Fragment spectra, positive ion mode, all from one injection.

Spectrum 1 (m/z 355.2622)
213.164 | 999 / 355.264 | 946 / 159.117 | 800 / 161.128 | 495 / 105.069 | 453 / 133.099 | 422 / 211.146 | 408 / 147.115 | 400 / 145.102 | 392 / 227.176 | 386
Composition C24H35O2+; not identified further. Observed at 5.6 min.

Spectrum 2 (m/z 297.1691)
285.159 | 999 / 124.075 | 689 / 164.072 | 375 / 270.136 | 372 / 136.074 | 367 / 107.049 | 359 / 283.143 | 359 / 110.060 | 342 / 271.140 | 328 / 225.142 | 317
Fragments with one fitting formula: 110.060 C6H8NO+, 107.049 C7H7O+. Observed at 5.2 min.

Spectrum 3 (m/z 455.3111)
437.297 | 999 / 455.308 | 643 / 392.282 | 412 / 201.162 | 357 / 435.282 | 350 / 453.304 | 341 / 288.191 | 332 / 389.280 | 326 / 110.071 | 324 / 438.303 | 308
No confident match or formula. Observed at 5.3 min.

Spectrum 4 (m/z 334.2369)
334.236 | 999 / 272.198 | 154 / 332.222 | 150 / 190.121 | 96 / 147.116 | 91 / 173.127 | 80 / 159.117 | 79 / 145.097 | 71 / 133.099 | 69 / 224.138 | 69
Ion formula probably C20H32NO3+. Observed at 5.5 min.

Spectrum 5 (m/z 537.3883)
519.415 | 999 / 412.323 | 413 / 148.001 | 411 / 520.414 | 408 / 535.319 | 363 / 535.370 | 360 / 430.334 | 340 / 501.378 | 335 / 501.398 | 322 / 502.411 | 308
No confident match or formula. Observed at 5.0 min.

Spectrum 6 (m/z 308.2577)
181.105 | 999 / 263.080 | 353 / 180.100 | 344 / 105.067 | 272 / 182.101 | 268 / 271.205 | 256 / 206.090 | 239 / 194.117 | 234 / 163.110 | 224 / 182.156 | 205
Ion formula probably C19H34NO2+. Some main peaks are unassigned, so the spectrum may be mixed. Observed at 5.3 min.

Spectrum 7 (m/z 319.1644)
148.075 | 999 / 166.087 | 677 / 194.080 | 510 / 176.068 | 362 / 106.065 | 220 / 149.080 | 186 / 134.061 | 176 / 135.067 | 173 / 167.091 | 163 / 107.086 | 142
C17H23N2O4+; most likely C17H22N2O4 as [M+H]+. No structure assigned. A better scan would help confirm this. Observed at 4.7 min.
Peaks:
  194.080 = C10H12NO3+
  148.075 = C9H10NO+
  135.067 = C8H9NO+•
  107.086 = C8H11+
  106.065 = C7H8N+

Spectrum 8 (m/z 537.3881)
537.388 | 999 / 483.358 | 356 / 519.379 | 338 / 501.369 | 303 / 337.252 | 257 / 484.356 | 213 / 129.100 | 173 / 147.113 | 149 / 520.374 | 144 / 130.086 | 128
Unknown. Observed at 5.5 min.

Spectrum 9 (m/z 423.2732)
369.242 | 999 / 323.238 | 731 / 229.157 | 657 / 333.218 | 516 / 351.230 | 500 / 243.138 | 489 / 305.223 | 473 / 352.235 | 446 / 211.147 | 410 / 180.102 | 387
C24H39O6+; most likely C24H38O6 as [M+H]+. No structure assigned. Observed at 5.1 min.

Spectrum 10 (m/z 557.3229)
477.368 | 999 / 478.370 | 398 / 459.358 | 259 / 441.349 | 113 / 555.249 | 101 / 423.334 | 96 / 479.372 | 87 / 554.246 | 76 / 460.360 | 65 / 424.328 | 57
Ion formula probably C28H49N2O7S+. Observed at 5.1 min.
Peaks:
  477.368 = C28H49N2O4+ loss of SO3
  459.358 = C28H47N2O3+ loss of H2O4S
  441.349 = C25H49N2O2S+

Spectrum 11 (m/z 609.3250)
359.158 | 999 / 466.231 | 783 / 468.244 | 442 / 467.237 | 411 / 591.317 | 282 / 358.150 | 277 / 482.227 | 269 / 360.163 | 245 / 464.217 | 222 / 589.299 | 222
C33H45N4O7+; most likely C33H44N4O7 as [M+H]+. No structure assigned. Likely class: Tetrapyrroles and derivatives. A better scan would help confirm this. Observed at 4.9 min.
Peaks:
  591.317 = C33H43N4O6+ loss of H2O
  482.227 = C26H32N3O6+
  466.231 = C26H32N3O5+
  359.158 = C19H23N2O5+
  358.150 = C19H22N2O5+•

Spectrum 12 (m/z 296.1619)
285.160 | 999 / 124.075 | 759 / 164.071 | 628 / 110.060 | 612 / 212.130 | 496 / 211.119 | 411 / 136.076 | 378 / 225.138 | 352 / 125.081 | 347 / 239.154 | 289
Fragments with one fitting formula: 136.076 C8H10NO+, 110.060 C6H8NO+. Observed at 5.2 min.

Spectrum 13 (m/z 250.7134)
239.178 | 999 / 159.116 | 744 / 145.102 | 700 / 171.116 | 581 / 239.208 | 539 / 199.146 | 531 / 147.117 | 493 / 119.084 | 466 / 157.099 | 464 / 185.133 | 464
Unassigned. Observed at 5.1 min.

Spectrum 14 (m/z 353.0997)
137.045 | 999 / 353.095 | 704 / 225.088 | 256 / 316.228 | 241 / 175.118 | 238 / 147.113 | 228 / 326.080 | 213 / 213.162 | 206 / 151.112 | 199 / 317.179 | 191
No confident match or formula. Observed at 4.6 min.

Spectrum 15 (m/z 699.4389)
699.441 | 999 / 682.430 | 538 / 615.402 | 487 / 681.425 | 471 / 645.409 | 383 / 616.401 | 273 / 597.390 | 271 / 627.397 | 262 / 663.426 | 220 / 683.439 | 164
Precursor loses H2O to 681.425. Observed at 5.4 min.

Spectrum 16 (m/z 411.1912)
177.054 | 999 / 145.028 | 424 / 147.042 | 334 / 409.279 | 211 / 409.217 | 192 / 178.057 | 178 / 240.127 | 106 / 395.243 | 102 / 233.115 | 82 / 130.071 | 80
C23H27N2O5+; most likely C23H26N2O5 as [M+H]+. No structure assigned. Likely class: Cinnamic acids and derivatives. Observed at 5.0 min.
Structure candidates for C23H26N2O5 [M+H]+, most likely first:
  COc1cc(C=CC(=O)NCCCCNC(=O)C=Cc2ccc(O)cc2)ccc1O (0.16)
  Coumaroyl feruloylputrescine, COc1cc(C=CC(=O)N(CCCCN)C(=O)C=Cc2ccc(O)cc2)ccc1O (0.04)
  none of these (0.80)
Peaks:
  233.115 = C14H17O3+
  177.054 = C10H9O3+
  145.028 = C9H5O2+

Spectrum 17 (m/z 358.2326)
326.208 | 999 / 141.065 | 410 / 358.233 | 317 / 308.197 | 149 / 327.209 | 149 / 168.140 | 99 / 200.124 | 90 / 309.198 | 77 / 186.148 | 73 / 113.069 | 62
Fragments with one fitting formula: 141.065 C6H9N2O2+. Observed at 4.7 min.

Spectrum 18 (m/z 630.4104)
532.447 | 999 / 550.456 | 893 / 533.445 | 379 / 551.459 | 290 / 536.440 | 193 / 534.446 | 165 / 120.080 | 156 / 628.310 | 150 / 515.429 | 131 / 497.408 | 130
Fragments with one fitting formula: 120.080 C8H10N+. Observed at 5.1 min.

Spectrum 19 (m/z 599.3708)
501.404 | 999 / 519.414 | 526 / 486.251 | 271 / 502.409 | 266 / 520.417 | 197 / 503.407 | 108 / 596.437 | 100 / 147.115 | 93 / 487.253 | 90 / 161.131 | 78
Precursor loses SO3 to 519.414. Fragments with one fitting formula: 161.131 C12H17+. Observed at 5.5 min.

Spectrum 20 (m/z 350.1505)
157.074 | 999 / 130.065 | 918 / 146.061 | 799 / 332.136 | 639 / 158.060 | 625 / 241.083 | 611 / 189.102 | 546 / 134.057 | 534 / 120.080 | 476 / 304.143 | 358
Likely O=C1NC(Cc2ccccc2)C(=O)N2C1CC1(O)c3ccccc3NC21 or a close isomer (C20H19N3O3, [M+H]+). Likely class: Indoles and derivatives. Observed at 5.0 min.
Structure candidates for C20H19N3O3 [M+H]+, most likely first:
  O=C1NC(Cc2ccccc2)C(=O)N2C1CC1(O)c3ccccc3NC21 (0.70)
  none of these (0.30)
Peaks:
  332.136 = C20H18N3O2+ loss of H2O
  304.143 = C19H18N3O+ loss of CH2O2
  241.083 = C13H11N3O2+•
  189.102 = C11H13N2O+
  158.060 = C10H8NO+
  157.074 = C10H9N2+
  130.065 = C9H8N+
  120.080 = C8H10N+

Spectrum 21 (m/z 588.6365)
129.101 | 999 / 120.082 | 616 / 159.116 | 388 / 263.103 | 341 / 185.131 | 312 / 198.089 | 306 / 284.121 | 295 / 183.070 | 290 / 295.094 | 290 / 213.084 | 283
Fragments with one fitting formula: 159.116 C12H15+. Observed at 4.6 min.

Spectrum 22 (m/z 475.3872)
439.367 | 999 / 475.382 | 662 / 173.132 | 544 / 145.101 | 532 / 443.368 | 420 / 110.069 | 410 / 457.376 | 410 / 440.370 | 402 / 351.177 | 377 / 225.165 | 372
Ranked ion formulas (unconfirmed): C29H51N2O3+ 0.66. Top candidate: [M+H]+ of C29H50N2O3. If C29H51N2O3+: main product ions: 457.376 C29H49N2O2+, 439.367 C29H47N2O+, 173.132 C13H17+, 145.101 C11H13+. Precursor loses H2O to 457.376. Observed at 5.4 min.

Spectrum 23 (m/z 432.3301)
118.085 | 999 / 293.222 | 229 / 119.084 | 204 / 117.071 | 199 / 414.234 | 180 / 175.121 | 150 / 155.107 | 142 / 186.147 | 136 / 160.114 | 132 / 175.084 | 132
No confident match or formula. Observed at 5.5 min.

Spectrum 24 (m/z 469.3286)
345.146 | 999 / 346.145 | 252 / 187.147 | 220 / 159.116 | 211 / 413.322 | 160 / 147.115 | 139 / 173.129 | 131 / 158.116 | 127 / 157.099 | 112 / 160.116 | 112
Ion formula probably C30H45O4+. A better scan would help confirm this. Some main peaks are unassigned, so the spectrum may be mixed. Observed at 5.5 min.

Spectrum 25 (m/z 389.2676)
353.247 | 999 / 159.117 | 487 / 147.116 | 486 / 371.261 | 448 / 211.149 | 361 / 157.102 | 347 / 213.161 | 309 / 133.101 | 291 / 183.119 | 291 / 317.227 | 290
Composition C24H37O4+; not identified further. Observed at 5.4 min.

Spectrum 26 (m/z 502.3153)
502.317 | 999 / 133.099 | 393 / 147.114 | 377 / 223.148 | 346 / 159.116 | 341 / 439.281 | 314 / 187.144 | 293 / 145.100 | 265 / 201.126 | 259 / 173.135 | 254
Ion formula probably C29H44NO6+. Observed at 5.2 min.

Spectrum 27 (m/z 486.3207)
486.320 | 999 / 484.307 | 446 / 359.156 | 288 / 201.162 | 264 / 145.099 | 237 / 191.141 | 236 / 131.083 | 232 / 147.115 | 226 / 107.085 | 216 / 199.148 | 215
Ion formula probably C29H44NO5+. Observed at 5.5 min.

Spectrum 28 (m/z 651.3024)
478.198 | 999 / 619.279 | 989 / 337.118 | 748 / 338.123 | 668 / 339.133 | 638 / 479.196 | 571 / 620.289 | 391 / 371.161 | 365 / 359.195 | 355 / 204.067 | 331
No annotation. Observed at 4.6 min.

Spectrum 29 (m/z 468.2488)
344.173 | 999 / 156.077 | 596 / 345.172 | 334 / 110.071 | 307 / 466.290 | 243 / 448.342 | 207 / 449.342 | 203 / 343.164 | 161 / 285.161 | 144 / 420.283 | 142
Ion formula probably C26H34N3O5+. Observed at 4.8 min.
Peaks:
  345.172 = C23H23NO2+•
  344.173 = C19H24N2O4+•
  343.164 = C19H23N2O4+
  156.077 = C6H10N3O2+
  110.071 = C5H8N3+

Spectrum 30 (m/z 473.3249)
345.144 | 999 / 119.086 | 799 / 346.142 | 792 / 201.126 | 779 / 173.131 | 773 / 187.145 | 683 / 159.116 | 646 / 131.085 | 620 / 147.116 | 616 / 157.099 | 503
Composition C29H45O5+; not identified further. Observed at 5.5 min.

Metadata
Source: Mus musculus
Mass spectrometer: maXis
Preparation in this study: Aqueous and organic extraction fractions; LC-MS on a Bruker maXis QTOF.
This injection: extract: aqueous
Data set: Mouse dataset
Accession: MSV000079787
